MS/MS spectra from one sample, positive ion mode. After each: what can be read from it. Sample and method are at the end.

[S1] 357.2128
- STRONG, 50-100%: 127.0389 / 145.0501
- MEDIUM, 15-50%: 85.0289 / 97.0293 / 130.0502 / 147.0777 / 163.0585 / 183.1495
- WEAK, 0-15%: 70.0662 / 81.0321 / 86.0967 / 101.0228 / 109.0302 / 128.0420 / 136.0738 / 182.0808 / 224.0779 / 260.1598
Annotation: Likely formula C16H28N4O5 ([M+H]+, ion C16H29N4O5+). This scan alone may not settle the call. Retention time: 0.5 min.
Possible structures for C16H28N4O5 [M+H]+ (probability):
- CC(N)C(=O)N1CCCC1C(=O)NC(C(=O)NC(C)C(=O)O)C(C)C (in silico) 0.14
- other 0.86
Annotated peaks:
- 70.0662 = C4H8N+
- 85.0289 = C4H5O2+
- 86.0967 = C5H12N+
- 97.0293 = C5H5O2+
- 101.0228 = C4H5O3+
- 109.0302 = C6H5O2+
- 127.0389 = C6H7O3+
- 130.0502 = C5H8NO3+
- 147.0777 = C5H11N2O3+
- 182.0808 = C9H12NO3+
- 183.1495 = C10H19N2O+
- 260.1598 = C11H22N3O4+

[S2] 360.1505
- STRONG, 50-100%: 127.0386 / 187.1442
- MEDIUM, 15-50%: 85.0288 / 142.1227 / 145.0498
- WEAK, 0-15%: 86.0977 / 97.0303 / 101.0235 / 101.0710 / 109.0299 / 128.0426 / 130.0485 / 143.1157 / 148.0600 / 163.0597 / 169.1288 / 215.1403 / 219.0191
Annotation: The ion is C12H26NO11+. Retention time: 0.6 min.
Annotated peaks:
- 85.0288 = C4H5O2+
- 97.0303 = C5H5O2+
- 101.0235 = C4H5O3+
- 109.0299 = C6H5O2+
- 127.0386 = C6H7O3+
- 145.0498 = C6H9O4+
- 163.0597 = C6H11O5+

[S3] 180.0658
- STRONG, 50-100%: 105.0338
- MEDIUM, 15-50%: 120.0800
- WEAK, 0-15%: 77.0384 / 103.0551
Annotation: Likely Hippuric acid, O=C(O)CNC(=O)c1ccccc1 (C9H9NO3, [M+H]+). Retention time: 1.6 min.
Possible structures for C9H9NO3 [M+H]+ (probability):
- Hippuric acid, O=C(O)CNC(=O)c1ccccc1 0.75
- other 0.25
Annotated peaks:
- 77.0384 = C6H5+ phenyl
- 103.0551 = C8H7+
- 105.0338 = C7H5O+ benzoyl

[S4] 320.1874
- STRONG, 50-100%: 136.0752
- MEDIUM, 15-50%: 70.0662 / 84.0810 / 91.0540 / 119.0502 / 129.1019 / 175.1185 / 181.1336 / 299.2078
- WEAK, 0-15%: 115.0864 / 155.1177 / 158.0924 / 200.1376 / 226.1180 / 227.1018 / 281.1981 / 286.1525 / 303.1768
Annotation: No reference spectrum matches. No formula scored well. By mass alone: 115.0864 C5H11N2O+, 84.0810 C5H10N+, 70.0662 C4H8N+. Retention time: 2.3 min.

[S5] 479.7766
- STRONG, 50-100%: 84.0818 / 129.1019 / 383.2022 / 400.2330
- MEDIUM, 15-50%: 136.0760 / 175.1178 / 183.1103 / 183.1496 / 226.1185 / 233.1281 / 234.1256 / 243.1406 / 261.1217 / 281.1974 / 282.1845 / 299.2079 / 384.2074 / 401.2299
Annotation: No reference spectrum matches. No formula scored well. By mass alone: 84.0818 C5H10N+. Retention time: 2.3 min.

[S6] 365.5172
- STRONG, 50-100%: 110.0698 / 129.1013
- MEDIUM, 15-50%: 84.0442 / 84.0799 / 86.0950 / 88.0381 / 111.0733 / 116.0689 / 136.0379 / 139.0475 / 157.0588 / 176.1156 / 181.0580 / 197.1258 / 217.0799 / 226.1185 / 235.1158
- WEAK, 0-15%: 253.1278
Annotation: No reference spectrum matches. No formula scored well. By mass alone: 116.0689 C5H10NO2+, 88.0381 C3H6NO2+, 86.0950 C5H12N+, 84.0799 C5H10N+. Retention time: 2.8 min.

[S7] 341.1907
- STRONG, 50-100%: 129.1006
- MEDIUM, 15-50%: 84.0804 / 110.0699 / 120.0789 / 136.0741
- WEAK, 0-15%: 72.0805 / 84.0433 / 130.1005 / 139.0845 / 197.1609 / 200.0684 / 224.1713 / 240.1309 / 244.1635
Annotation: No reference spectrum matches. No formula scored well. By mass alone: 84.0804 C5H10N+, 72.0805 C4H10N+. Retention time: 2.9 min.

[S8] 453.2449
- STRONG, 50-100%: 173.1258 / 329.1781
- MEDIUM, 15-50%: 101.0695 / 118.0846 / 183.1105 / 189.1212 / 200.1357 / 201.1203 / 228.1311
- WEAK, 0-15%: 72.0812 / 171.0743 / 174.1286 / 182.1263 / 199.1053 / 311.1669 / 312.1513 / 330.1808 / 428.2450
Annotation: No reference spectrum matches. No formula scored well. By mass alone: 118.0846 C5H12NO2+, 101.0695 C4H9N2O+, 72.0812 C4H10N+. Retention time: 2.9 min.

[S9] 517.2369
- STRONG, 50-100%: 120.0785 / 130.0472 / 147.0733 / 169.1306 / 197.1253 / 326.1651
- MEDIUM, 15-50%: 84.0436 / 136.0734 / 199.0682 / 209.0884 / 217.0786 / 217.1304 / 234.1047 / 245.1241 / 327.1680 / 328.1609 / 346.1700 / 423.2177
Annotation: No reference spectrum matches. No formula scored well. Retention time: 3.1 min.

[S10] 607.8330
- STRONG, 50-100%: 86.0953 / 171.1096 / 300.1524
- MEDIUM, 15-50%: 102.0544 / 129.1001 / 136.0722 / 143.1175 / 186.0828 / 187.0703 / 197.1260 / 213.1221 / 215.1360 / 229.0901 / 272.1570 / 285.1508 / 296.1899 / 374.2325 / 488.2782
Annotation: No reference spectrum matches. No formula scored well. By mass alone: 102.0544 C4H8NO2+, 86.0953 C5H12N+. Retention time: 3.3 min.

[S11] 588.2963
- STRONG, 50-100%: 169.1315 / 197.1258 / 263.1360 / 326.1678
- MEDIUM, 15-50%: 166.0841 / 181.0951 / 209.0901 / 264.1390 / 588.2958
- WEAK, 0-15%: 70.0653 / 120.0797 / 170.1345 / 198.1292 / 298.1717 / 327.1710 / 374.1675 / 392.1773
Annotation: Tentatively CC(C)C(NC(=O)C1CCCN1)C(=O)NC(CCC(=O)O)C(=O)N1CCCC1C(=O)NC(Cc1ccccc1)C(=O)O or a related isomer (C29H41N5O8, [M+H]+). This scan alone may not settle the call. Retention time: 3.3 min.
Possible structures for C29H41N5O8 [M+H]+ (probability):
- CC(C)C(NC(=O)C1CCCN1)C(=O)NC(CCC(=O)O)C(=O)N1CCCC1C(=O)NC(Cc1ccccc1)C(=O)O 0.61
- other 0.39
Annotated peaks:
- 70.0653 = C4H8N+
- 120.0797 = C8H10N+
- 197.1258 = C5H17N4O4+
- 263.1360 = C9H19N4O5+
- 298.1717 = C9H24N5O6+
- 392.1773 = C14H26N5O8+

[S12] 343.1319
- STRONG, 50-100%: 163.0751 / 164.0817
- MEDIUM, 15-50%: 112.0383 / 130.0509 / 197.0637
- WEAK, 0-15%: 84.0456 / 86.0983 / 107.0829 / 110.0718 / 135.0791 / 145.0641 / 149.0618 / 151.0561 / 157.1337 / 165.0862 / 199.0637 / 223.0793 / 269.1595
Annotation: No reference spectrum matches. Ranked ion formulas (unconfirmed): C15H23N2O5S+ (100% of fragment height). By mass alone: 86.0983 C5H12N+, 84.0456 C4H6NO+. Retention time: 3.4 min.

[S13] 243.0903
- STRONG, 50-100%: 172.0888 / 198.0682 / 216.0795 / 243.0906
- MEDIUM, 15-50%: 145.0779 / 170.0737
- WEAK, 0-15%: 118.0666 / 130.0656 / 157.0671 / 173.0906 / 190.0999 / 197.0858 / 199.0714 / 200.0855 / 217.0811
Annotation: Likely lumichrome, Cc1cc2nc3[nH]c(=O)[nH]c(=O)c3nc2cc1C (C12H10N4O2, [M+H]+). Retention time: 3.5 min.
Possible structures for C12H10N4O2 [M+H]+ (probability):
- lumichrome, Cc1cc2nc3[nH]c(=O)[nH]c(=O)c3nc2cc1C 0.89
- other 0.11
Annotated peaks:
- 118.0666 = C8H8N+
- 130.0656 = C9H8N+
- 145.0779 = C9H9N2+
- 172.0888 = C10H10N3+
- 198.0682 = C11H8N3O+
- 216.0795 = C11H10N3O2+
- 243.0906 = C12H11N4O2+ (precursor)

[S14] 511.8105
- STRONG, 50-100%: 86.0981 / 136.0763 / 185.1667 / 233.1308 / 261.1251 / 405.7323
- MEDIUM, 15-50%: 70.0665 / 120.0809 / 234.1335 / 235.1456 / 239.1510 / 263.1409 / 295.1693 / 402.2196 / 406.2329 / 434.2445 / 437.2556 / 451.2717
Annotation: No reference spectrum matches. No formula scored well. By mass alone: 86.0981 C5H12N+, 70.0665 C4H8N+. Retention time: 3.8 min.

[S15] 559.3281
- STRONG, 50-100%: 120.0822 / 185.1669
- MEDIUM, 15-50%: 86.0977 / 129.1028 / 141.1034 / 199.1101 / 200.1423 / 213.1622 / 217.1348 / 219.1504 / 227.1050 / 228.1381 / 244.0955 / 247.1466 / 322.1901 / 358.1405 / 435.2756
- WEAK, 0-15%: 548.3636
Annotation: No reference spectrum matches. No formula scored well. By mass alone: 86.0977 C5H12N+. Retention time: 3.9 min.

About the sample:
Organism: Mus musculus
Instrument: impact
Preparation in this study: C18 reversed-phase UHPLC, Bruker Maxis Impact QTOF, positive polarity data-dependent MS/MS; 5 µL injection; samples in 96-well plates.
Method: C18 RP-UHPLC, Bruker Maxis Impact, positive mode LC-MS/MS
